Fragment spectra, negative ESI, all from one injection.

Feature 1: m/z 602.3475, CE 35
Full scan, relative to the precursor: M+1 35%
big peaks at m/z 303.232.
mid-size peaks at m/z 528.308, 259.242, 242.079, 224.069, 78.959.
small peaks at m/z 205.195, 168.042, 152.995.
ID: Likely the lipid LPC 20:4 (C28H50NO7P, [M+CH3COO]-). It comes off at 73 s.
Annotated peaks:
528.308 = C27H47NO7P- (C3H6O2 lost)
303.232 = C20H31O2-
259.242 = C19H31-
242.079 = C7H17NO6P-
224.069 = C7H15NO5P-
168.042 = C4H11NO4P-
78.959 = O3P-

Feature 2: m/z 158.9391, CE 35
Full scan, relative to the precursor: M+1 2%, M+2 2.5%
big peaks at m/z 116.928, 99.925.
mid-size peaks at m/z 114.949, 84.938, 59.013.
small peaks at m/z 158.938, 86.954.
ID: Reads as inorganic or metal-containing ion. It comes off at 77 s.

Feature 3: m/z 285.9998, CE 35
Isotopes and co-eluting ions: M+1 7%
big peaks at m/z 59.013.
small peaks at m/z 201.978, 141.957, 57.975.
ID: Low-mass fragments fit 59.013 C2H3O2-. Candidate ion formulas, none certain: C5H10N3O7P2- (score 0.10, explains 67%). It comes off at 69 s.

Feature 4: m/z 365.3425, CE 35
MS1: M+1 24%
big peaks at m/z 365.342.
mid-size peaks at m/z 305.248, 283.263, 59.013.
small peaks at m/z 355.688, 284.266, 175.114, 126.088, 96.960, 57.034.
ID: Ion C24H45O2-, likely [M-H]- of C24H46O2; structure open. It comes off at 58 s.
Annotated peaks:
365.342 = C24H45O2- (precursor)
283.263 = C18H35O2- (C6H10 lost)
59.013 = C2H3O2-
57.034 = C3H5O-

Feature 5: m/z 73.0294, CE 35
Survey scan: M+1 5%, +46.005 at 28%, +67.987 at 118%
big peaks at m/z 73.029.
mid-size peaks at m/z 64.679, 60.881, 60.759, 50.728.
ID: Best ion formula, uncertain: C3H5O2-. Possibly formed in the source. It comes off at 67 s.

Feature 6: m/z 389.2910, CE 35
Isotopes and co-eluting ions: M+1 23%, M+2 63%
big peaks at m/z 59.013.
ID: The ion is C21H41O6-. This scan alone may not settle the call. It comes off at 74 s.
Annotated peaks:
59.013 = C2H3O2-

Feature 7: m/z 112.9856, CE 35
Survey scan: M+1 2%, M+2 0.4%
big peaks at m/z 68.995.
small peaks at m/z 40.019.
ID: Tentatively Trifluoroacetic acid, O=C(O)C(F)(F)F or a related isomer (C2HF3O2, [M-H]-). Class: Carboxylic acids and derivatives. It comes off at 74 s.
Structure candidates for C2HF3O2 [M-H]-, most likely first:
Trifluoroacetic acid, O=C(O)C(F)(F)F 49%
none of these 51%
Annotated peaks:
68.995 = CF3- (CO2 lost)

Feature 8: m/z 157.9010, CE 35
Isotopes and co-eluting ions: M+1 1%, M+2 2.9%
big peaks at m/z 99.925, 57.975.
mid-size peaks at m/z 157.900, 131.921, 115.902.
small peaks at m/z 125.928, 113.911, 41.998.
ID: Reads as inorganic or metal-containing ion. It comes off at 65 s.

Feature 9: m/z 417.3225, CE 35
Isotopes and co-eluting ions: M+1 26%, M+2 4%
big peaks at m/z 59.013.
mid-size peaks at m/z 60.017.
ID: The ion is C23H45O6-. It comes off at 58 s.
Annotated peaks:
59.013 = C2H3O2-

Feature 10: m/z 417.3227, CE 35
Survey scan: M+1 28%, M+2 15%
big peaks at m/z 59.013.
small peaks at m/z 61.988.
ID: Best ion formula, uncertain: C23H45O6-. It comes off at 76 s.
Annotated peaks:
59.013 = C2H3O2-

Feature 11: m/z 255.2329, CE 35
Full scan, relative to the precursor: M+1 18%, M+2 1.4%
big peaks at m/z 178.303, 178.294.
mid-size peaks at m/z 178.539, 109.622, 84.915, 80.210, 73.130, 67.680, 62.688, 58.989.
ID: Best ion formula, uncertain: C16H31O2-. This scan alone may not settle the call. Much of the strong signal is not assigned to this ion. It comes off at 60 s.

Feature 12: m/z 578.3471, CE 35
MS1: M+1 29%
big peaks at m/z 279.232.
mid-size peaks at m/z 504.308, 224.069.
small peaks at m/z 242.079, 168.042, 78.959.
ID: Likely the lipid LPC 18:2 (C26H50NO7P, [M+CH3COO]-). It comes off at 72 s.
Annotated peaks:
504.308 = C25H47NO7P- (C3H6O2 lost)
279.232 = C18H31O2-
224.069 = C7H15NO5P-

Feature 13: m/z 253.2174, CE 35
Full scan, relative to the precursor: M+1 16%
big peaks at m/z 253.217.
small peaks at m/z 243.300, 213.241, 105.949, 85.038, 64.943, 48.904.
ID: Best ion formula, uncertain: C16H29O2-. It comes off at 60 s.

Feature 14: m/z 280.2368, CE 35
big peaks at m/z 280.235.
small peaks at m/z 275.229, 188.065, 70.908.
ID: Best ion formula, uncertain: C18H31O2-. What was isolated is the M+1 isotope of that ion. It comes off at 59 s.

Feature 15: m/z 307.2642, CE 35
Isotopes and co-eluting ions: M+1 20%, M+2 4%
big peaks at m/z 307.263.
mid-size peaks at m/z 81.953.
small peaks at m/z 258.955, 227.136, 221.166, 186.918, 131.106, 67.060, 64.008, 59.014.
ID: The ion is C20H35O2-. This scan alone may not settle the call. It comes off at 60 s.

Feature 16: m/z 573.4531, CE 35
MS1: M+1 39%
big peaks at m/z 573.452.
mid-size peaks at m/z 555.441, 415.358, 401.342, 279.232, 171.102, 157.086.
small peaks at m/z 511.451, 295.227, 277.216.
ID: A weak lead: FA 36:5;O3, C36H62O5, [M-H]-. It comes off at 62 s.
Annotated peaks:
573.452 = C36H61O5- (precursor)
511.451 = C35H59O2- (CH2O3 lost)
401.342 = C27H45O2-
295.227 = C18H31O3-
279.232 = C18H31O2-
277.216 = C18H29O2-
171.102 = C9H15O3-
157.086 = C8H13O3-

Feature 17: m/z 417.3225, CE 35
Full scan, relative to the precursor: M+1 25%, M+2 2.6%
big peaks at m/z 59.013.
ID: The ion is C23H45O6-. This scan alone may not settle the call. It comes off at 66 s.
Annotated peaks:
59.013 = C2H3O2-

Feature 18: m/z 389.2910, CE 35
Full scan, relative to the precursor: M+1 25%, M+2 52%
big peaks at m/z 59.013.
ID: The ion is C21H41O6-. This scan alone may not settle the call. It comes off at 64 s.
Annotated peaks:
59.013 = C2H3O2-

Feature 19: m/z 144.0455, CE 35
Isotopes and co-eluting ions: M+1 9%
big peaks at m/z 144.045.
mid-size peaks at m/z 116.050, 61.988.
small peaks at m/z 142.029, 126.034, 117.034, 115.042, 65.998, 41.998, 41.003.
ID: The ion is C9H6NO-. It comes off at 77 s.
Annotated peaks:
144.045 = C9H6NO- (precursor)
117.034 = C8H5O- (HCN lost)
116.050 = C8H6N- (CO lost)
115.042 = C8H5N-•
65.998 = C3NO- (C6H6 lost)
41.998 = CNO-
41.003 = C2HO-

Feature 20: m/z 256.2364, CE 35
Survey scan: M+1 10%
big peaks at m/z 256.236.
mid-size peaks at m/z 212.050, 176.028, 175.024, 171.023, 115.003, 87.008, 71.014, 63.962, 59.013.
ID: Best ion formula, uncertain: C16H31O2-. What was isolated is the M+1 isotope of that ion. It comes off at 75 s.

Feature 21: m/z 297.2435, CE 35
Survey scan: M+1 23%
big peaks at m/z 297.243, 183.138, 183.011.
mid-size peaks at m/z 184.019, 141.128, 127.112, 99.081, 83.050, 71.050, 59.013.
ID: The ion is C18H33O3-. Possibly formed in the source. It comes off at 61 s.

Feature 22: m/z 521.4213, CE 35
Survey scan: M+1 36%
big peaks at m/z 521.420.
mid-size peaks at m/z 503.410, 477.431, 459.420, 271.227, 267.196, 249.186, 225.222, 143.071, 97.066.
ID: Ion C32H57O5-, likely [M-H]- of C32H58O5; structure open. It comes off at 62 s.
Annotated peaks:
521.420 = C32H57O5- (precursor)
503.410 = C32H55O4- (H2O lost)
271.227 = C16H31O3-
267.196 = C16H27O3-
249.186 = C16H25O2-
225.222 = C15H29O-
143.071 = C7H11O3-
97.066 = C6H9O-

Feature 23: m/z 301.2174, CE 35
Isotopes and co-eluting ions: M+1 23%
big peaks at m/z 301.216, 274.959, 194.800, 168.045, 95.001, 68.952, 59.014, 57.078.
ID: Best ion formula, uncertain: C20H29O2-. Much of the strong signal is not assigned to this ion. It comes off at 60 s.

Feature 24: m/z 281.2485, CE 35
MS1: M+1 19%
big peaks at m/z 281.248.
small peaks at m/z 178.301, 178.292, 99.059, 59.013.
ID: The ion is C18H33O2-. This scan alone may not settle the call. It comes off at 71 s.

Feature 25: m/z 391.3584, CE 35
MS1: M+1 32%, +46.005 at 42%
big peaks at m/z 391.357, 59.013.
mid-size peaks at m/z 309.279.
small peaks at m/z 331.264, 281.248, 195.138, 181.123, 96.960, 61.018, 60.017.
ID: Best ion formula, uncertain: C26H47O2-. It comes off at 57 s.
Annotated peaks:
391.357 = C26H47O2- (precursor)
309.279 = C20H37O2- (C6H10 lost)
281.248 = C18H33O2-
195.138 = C12H19O2-
181.123 = C11H17O2-
59.013 = C2H3O2-

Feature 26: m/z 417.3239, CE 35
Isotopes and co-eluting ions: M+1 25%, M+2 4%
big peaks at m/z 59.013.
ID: The ion is C23H45O6-. This scan alone may not settle the call. It comes off at 58 s.
Annotated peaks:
59.013 = C2H3O2-

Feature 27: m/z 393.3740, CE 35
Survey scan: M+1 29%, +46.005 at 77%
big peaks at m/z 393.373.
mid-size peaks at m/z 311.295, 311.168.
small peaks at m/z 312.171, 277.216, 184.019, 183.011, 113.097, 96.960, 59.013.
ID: The ion is C26H49O2-. Another ion of the same compound would help confirm this. It comes off at 57 s.

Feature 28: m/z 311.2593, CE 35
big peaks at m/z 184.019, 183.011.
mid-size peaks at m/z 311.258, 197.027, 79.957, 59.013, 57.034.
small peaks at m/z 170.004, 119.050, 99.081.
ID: The ion is C19H35O3-. This scan alone may not settle the call. Much of the strong signal is not assigned to this ion. The spectrum may be mixed. It comes off at 61 s.

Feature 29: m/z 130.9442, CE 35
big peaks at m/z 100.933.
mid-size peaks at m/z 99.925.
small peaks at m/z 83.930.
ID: Reads as inorganic or metal-containing ion. It comes off at 67 s.

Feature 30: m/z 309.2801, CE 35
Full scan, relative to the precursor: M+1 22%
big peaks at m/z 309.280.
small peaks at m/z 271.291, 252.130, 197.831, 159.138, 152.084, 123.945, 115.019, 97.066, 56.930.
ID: Ion C20H37O2-, likely [M-H]- of C20H38O2; structure open. It comes off at 58 s.

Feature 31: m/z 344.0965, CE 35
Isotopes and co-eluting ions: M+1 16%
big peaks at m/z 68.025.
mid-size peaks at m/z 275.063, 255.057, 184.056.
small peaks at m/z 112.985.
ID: Low-mass fragments fit 68.025 C2H2N3-. Candidate ion formulas, none certain: C18H16ClFN3O- (score 0.38, explains 87%). It comes off at 65 s.

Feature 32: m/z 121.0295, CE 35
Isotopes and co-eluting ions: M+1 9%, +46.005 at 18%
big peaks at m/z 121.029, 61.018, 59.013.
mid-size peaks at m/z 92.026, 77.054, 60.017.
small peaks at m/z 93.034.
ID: Ion C7H5O2-, likely [M-H]- of C7H6O2; structure open. It comes off at 77 s.

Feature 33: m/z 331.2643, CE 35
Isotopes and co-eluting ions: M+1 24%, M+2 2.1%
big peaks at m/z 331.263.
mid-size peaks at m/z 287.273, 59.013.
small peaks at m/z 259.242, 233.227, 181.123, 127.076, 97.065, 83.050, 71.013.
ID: A weak lead: FA 22:4, C22H36O2, [M-H]-. It comes off at 58 s.
Annotated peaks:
331.263 = C22H35O2- (precursor)
287.273 = C21H35- (CO2 lost)
259.242 = C19H31- (C3H4O2 lost)
233.227 = C17H29- (C5H6O2 lost)
181.123 = C11H17O2-
127.076 = C7H11O2-
97.065 = C6H9O-
83.050 = C5H7O-
71.013 = C3H3O2-
59.013 = C2H3O2-

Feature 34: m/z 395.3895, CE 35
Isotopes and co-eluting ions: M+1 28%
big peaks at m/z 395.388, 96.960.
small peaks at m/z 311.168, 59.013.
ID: Best ion formula, uncertain: C26H51O2-. Another ion of the same compound would help confirm this. Much of the strong signal is not assigned to this ion. It comes off at 57 s.

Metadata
Organism or sample type: Homo sapiens
MS platform: Thermo Orbitrap Fusion Lumos Tribrid
Preparation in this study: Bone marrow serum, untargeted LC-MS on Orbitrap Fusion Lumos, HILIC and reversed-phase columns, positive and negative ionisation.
Treatment: CD19 CAR T cell therapy
Clinical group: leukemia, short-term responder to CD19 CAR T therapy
Time: day 28 after CAR T infusion
Material: bone marrow serum
Method: HILIC negative
Dataset: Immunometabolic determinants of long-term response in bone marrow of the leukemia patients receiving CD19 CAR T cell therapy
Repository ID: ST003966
